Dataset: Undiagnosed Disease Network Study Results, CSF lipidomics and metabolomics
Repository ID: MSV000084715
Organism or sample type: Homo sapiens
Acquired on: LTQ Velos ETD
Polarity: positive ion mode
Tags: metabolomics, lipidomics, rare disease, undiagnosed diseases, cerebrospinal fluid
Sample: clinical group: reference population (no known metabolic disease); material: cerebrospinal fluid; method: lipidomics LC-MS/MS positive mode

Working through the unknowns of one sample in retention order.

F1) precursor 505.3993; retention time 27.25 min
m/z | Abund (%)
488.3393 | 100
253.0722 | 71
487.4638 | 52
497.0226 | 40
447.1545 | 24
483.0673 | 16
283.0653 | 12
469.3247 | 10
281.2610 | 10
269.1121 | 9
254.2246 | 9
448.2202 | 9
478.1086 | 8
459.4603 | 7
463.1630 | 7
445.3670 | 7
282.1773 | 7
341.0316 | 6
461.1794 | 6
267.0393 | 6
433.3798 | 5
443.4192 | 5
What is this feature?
Best ion formula, uncertain: C30H53N2O4+. A better scan would help confirm this.

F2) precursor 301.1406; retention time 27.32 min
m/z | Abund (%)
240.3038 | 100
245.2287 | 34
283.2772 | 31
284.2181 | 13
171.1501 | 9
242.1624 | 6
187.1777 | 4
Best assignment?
Best ion formula, uncertain: C16H22NaO4+. A better scan would help confirm this.

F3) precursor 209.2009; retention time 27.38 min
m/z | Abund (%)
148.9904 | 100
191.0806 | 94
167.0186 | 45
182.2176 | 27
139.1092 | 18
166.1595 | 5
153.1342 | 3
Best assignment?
Composition C13H25N2+; not identified further. A better scan would help confirm this. Much of the strong signal is not assigned to this ion.

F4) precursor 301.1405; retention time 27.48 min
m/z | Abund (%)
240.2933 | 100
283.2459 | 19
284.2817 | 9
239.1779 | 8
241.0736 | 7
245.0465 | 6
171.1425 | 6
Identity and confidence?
Best ion formula, uncertain: C16H22NaO4+.

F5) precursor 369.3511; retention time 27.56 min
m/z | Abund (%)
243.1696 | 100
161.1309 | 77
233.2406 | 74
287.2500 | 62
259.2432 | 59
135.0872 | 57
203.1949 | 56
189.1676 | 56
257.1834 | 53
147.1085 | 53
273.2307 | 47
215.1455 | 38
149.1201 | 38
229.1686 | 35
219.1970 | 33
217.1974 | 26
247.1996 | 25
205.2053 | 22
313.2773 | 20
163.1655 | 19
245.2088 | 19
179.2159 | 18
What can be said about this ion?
Best ion formula, uncertain: C27H45+. A better scan would help confirm this. Much of the strong signal is not assigned to this ion.

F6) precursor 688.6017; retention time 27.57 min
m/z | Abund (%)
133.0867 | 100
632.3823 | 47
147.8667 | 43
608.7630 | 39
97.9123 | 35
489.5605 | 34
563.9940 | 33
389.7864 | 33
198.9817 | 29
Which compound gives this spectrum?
Likely inorganic or metal-containing ion. Confidence 0.65.

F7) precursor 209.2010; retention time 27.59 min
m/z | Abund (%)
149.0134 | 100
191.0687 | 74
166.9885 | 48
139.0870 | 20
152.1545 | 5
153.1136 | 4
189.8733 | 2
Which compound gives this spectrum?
Composition C13H25N2+; not identified further. A better scan would help confirm this. Much of the strong signal is not assigned to this ion.

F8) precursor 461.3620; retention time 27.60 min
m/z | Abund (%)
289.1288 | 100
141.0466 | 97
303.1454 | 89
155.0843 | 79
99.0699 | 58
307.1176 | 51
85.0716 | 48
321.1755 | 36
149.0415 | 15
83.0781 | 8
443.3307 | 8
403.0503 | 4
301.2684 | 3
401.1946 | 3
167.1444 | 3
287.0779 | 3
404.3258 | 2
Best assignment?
Composition C29H49O4+; not identified further. A better scan would help confirm this. Much of the strong signal is not assigned to this ion.

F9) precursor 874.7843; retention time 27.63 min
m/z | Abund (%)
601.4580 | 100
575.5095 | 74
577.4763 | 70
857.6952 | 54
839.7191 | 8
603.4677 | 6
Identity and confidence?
Best ion formula, uncertain: C55H104NO6+. Much of the strong signal is not assigned to this ion.

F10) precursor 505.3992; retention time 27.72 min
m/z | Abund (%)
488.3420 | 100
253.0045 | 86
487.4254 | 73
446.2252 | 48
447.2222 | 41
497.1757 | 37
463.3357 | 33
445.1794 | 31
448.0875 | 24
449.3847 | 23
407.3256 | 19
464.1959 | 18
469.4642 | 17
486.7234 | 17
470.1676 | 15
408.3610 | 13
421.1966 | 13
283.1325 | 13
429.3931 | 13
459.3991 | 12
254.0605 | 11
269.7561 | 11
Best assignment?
Best ion formula, uncertain: C30H53N2O4+. A better scan would help confirm this.

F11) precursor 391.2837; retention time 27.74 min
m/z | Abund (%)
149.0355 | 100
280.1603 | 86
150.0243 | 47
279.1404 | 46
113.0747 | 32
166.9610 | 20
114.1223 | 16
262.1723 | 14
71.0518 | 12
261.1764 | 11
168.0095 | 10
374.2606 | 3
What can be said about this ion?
Best ion formula, uncertain: C24H39O4+. A better scan would help confirm this. Much of the strong signal is not assigned to this ion.

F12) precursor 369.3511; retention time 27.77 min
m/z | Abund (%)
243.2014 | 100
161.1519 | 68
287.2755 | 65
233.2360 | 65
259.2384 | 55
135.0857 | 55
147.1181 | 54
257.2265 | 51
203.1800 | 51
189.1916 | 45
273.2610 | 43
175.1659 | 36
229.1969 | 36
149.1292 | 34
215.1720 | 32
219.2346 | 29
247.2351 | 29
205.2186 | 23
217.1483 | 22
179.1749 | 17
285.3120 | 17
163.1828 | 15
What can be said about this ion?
Best ion formula, uncertain: C27H45+. A better scan would help confirm this. Much of the strong signal is not assigned to this ion.

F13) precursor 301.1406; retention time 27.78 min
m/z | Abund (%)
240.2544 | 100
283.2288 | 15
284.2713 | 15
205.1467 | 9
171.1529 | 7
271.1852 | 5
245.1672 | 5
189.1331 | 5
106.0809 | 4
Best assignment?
Best ion formula, uncertain: C16H22NaO4+. A better scan would help confirm this.

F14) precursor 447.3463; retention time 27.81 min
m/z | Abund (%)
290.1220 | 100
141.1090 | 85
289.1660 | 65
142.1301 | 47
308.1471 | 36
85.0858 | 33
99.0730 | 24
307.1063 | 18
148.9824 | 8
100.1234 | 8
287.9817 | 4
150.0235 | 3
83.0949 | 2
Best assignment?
Composition C28H47O4+; not identified further. A better scan would help confirm this. Much of the strong signal is not assigned to this ion.

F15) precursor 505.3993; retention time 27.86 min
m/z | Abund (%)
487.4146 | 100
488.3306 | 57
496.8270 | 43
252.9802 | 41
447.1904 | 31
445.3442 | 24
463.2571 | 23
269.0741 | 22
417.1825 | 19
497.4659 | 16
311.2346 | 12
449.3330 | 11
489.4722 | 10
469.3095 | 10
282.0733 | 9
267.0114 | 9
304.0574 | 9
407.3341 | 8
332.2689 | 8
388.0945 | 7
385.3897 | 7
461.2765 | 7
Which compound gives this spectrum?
Best ion formula, uncertain: C30H53N2O4+. A better scan would help confirm this. Much of the strong signal is not assigned to this ion.

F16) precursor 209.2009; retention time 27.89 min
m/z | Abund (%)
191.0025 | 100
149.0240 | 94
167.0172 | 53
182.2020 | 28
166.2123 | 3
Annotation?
Composition C13H25N2+; not identified further. A better scan would help confirm this. Much of the strong signal is not assigned to this ion.

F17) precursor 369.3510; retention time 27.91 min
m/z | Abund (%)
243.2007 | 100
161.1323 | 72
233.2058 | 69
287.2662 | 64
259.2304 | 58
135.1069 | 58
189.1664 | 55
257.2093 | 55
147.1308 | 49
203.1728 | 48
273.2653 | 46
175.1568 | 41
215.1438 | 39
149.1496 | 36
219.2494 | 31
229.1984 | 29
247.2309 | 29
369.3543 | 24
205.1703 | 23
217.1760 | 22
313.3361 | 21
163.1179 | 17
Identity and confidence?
Best ion formula, uncertain: C27H45+. A better scan would help confirm this. Much of the strong signal is not assigned to this ion.

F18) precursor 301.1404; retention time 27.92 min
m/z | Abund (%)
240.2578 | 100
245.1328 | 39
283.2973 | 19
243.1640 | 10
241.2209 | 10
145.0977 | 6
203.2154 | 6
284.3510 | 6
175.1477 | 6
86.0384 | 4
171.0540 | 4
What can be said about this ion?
Composition C16H22NaO4+; not identified further. Another ion of the same compound would help confirm this.

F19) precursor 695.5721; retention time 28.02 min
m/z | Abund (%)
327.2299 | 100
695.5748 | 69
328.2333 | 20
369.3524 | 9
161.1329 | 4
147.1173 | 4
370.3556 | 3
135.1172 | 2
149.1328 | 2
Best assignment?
Probably CE 20:4, C47H76O2, as [M+Na]+. Confidence 0.79.
Peak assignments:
327.2299 = C20H32NaO2+
369.3524 = C27H45+
695.5748 = precursor

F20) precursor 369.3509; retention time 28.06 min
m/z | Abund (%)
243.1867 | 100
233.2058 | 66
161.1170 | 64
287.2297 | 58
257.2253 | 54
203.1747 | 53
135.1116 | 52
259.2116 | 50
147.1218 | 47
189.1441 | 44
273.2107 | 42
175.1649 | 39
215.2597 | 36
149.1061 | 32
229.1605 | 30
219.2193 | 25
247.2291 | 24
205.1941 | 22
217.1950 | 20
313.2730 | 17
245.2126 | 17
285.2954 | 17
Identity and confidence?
Composition C27H45+; not identified further. A better scan would help confirm this. Much of the strong signal is not assigned to this ion.

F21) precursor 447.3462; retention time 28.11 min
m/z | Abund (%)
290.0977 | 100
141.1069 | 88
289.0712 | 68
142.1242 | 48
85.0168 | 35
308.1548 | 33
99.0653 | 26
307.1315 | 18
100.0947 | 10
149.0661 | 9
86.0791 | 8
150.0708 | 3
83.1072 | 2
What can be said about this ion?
Best ion formula, uncertain: C28H47O4+. A better scan would help confirm this. Much of the strong signal is not assigned to this ion.

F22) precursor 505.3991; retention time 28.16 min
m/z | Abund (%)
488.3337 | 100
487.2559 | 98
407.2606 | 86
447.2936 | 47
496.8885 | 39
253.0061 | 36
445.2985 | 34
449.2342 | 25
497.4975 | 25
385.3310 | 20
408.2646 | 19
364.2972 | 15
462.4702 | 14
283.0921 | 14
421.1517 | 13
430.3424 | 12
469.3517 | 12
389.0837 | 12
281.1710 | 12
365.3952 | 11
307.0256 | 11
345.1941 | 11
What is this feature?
Best ion formula, uncertain: C30H53N2O4+. A better scan would help confirm this. Much of the strong signal is not assigned to this ion.
